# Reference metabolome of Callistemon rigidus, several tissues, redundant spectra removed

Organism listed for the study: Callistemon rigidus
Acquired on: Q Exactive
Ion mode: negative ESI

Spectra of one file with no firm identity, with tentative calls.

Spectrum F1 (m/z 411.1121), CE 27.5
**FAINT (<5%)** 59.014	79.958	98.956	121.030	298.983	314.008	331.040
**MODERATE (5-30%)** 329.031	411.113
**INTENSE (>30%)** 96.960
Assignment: Tentative composition C19H23O8S-.

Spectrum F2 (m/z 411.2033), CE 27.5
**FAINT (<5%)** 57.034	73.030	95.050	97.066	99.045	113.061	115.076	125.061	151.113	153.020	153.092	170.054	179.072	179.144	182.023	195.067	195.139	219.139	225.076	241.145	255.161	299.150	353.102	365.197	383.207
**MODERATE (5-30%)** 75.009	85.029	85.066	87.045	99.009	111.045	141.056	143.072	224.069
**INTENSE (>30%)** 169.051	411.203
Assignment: Tentative composition C21H31O8-.

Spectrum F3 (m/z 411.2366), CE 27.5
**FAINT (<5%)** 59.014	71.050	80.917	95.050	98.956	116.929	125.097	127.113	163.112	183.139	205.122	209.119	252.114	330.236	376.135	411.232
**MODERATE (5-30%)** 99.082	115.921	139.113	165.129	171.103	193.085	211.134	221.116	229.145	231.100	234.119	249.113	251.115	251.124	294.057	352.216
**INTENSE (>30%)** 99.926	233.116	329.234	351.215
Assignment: Mass differences fit C2H4O2 to 351.215. Fragments with one fitting formula: 171.103 C9H15O3-, 165.129 C11H17O-, 139.113 C9H15O-.

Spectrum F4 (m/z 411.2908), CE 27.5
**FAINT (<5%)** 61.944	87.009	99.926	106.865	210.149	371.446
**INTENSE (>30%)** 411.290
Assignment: Tentative composition C27H39O3-.

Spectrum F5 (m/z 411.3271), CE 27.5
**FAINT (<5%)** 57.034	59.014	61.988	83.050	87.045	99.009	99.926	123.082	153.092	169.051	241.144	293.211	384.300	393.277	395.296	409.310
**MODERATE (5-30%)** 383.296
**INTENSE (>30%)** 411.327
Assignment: Mass differences fit C2H4 to 383.296. Tentative composition C28H43O2-.

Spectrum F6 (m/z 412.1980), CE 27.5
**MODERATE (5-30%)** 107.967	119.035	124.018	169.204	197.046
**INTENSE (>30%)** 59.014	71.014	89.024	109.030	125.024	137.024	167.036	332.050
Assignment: Tentative composition C20H30NO8-.

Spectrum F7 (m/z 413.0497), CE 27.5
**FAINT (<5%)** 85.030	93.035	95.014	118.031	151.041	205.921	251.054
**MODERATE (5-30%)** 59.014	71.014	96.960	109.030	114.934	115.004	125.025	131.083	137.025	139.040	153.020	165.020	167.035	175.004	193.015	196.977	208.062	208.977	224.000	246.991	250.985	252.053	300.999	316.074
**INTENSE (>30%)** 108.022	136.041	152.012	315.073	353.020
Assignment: Mass differences fit H3PO4 to 315.073. Fragments with one fitting formula: 125.025 C6H5O3-, 109.030 C6H5O2-, 71.014 C3H3O2-.

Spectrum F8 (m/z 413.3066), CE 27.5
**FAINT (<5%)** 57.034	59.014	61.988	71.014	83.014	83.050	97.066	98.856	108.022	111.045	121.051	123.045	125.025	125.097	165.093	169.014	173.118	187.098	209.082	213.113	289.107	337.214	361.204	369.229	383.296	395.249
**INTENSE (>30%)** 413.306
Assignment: Mass differences fit CH2O to 383.296. Tentative composition C27H41O3-.

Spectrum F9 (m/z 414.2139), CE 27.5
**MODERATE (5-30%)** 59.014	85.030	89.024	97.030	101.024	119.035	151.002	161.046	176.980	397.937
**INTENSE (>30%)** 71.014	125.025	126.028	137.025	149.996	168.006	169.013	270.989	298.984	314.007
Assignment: Fragments with one fitting formula: 125.025 C6H5O3-, 71.014 C3H3O2-, 59.014 C2H3O2-.

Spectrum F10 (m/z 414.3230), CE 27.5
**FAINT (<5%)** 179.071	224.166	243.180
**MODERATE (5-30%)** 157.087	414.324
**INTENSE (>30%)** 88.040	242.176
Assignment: Fragments with one fitting formula: 157.087 C8H13O3-, 88.040 C3H6NO2-. Ranked ion formulas (unconfirmed): C23H44NO5- 0.87.

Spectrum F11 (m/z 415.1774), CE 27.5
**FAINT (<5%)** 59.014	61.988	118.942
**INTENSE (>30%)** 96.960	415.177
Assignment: Unknown.

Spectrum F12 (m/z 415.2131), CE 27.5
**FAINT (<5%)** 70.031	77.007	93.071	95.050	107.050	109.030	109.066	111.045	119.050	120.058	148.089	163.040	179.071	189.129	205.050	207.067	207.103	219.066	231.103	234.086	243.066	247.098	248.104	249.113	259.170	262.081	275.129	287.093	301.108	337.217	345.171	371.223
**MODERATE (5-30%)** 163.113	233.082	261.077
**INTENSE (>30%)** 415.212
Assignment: Tentative composition C24H31O6-.

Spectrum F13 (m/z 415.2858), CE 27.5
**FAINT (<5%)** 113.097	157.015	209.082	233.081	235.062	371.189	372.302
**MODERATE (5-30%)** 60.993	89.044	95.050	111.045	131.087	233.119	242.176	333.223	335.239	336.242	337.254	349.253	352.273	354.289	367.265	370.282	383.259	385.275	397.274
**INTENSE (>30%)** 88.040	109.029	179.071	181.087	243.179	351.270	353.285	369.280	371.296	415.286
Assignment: Mass differences fit CH2O to 385.275, CO2 to 371.296, CH2O2 to 369.280, CH2O2 + H2O to 351.270. Tentative composition C26H39O4-.

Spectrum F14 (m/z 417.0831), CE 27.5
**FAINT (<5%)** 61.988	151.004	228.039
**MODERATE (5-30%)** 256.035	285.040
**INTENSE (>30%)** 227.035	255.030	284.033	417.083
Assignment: Mass differences fit C6H10O5 to 255.030. [M-H]- of C20H18O10; probably Juglanin, O=c1c(OC2OC(CO)C(O)C2O)c(-c2ccc(O)cc2)oc2cc(O)cc(O)c12 or a near isomer.
Structure candidates for C20H18O10 [M-H]-, most likely first: 0.20 Juglanin, O=c1c(OC2OC(CO)C(O)C2O)c(-c2ccc(O)cc2)oc2cc(O)cc(O)c12 | 0.14 Kaempferol-3-O-arabinoside, O=c1c(OC2OCC(O)C(O)C2O)c(-c2ccc(O)cc2)oc2cc(O)cc(O)c12 | 0.66 not listed

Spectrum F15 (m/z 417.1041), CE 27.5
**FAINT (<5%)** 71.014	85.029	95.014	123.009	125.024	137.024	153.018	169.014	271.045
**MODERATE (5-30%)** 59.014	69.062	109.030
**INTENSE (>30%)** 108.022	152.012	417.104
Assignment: Tentatively O=C(O)c1cc(OC2OCC(O)C(O)C2OC2OCC(O)(CO)C2O)ccc1O or a related isomer (C17H22O12, [M-H]-). Likely class: Organooxygen compounds.
Structure candidates for C17H22O12 [M-H]-, most likely first: 0.30 O=C(O)c1cc(OC2OCC(O)C(O)C2OC2OCC(O)(CO)C2O)ccc1O | 0.70 not listed

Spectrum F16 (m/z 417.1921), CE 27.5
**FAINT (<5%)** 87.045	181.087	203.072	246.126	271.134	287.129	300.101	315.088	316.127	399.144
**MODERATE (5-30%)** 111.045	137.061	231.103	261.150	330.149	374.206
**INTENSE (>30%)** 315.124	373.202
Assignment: Mass differences fit CO2 to 373.202. Likely formula C23H30O7 ([M-H]-, ion C23H29O7-).
Structure candidates for C23H30O7 [M-H]-, most likely first: 0.18 MX-1, CC1CCC2C(C)(C)C(O)C(O)CC2(C)C12Cc1c(O)cc(C=O)c(C(=O)O)c1O2 | 0.07 CC1CCC2C(C)(C)C(O)C(O)CC2(C)C12Cc1c(O)cc(C(=O)O)c(C=O)c1O2 | 0.04 CC1CCC2C(C)(C)C(O)C(O)CC2(C)C12Cc1c(O)cc3c(c1O2)C(=O)OC3O | 0.71 not listed
